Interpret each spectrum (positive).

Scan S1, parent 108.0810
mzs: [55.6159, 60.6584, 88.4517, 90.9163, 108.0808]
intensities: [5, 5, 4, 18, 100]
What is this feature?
Ion formula C7H10N+; adduct and structure open. A better scan would help confirm this. Retention 1353 s.

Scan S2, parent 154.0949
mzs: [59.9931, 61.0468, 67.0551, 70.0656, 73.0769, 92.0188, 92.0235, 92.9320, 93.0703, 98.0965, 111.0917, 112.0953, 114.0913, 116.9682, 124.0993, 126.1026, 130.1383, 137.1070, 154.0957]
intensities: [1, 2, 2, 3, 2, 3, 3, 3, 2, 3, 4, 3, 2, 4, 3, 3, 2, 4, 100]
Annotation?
Ion formula C5H13N3NaO+; adduct and structure open. Another ion of the same compound would help confirm this. Retention 1345 s.

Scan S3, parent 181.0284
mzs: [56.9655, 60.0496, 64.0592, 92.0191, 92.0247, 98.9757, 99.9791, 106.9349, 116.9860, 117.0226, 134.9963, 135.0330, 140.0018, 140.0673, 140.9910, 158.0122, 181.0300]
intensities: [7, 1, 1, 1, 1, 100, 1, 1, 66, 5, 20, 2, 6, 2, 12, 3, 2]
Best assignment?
Probably not a sample metabolite as such: calcium adduct ion, CaC6H9N2O2+. Confidence 0.89. Retention 1340 s.

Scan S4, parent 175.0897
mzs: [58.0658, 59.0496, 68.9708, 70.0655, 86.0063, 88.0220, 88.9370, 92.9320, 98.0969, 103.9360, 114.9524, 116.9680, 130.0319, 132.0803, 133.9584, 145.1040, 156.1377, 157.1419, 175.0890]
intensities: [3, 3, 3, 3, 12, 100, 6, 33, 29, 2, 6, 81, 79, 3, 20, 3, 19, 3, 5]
ann: [null, null, null, null, "C3H4NS+ loss of C4H11NO", "C3H6NS+ loss of C4H9NO", null, null, "C6H12N+ loss of CH3NOS", null, null, null, "C5H8NOS+ loss of C2H7N", null, null, null, null, null, "C7H15N2OS+ precursor"]
Best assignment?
Likely formula C7H14N2OS ([M+H]+, ion C7H15N2OS+). Confidence 0.73. Retention 1348 s.
Chance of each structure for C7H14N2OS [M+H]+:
  0.39 N,N-dimethylmorpholine-4-carbothioamide, CN(C)C(=S)N1CCOCC1
  0.61 other

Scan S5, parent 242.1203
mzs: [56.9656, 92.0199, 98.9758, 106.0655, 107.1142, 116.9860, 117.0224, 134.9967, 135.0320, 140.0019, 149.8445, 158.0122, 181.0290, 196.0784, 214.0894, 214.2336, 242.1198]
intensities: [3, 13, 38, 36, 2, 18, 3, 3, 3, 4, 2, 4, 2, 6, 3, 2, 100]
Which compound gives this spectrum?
Losses from the precursor: C2H6O to 196.0784. Small ions: 106.0655 C7H8N+. Retention 1349 s.

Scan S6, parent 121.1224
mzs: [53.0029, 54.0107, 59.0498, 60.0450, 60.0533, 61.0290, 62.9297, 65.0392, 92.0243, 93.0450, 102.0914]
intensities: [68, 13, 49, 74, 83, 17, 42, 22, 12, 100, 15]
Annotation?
No annotation. Retention 1347 s.

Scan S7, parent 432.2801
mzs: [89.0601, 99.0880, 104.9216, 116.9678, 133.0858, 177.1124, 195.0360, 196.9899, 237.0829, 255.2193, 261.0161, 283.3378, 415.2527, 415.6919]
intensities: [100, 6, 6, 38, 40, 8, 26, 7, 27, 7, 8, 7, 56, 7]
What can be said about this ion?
Tentative composition C18H42NO10+. This spectrum alone may not be enough to confirm it. Retention 1352 s.

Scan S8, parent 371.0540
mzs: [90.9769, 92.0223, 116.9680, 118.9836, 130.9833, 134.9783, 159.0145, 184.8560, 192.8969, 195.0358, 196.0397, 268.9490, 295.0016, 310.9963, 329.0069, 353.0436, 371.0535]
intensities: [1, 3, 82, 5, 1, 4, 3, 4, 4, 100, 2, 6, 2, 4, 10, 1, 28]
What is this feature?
Reads as metal adduct ion. Confidence 0.78. Retention 1346 s.

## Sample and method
Sample origin: Homo sapiens
Mass spectrometer: Q-Exactive MS
Study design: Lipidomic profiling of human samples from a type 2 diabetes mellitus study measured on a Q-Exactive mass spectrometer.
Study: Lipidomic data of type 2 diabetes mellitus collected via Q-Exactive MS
Tags: metabolomics
Repository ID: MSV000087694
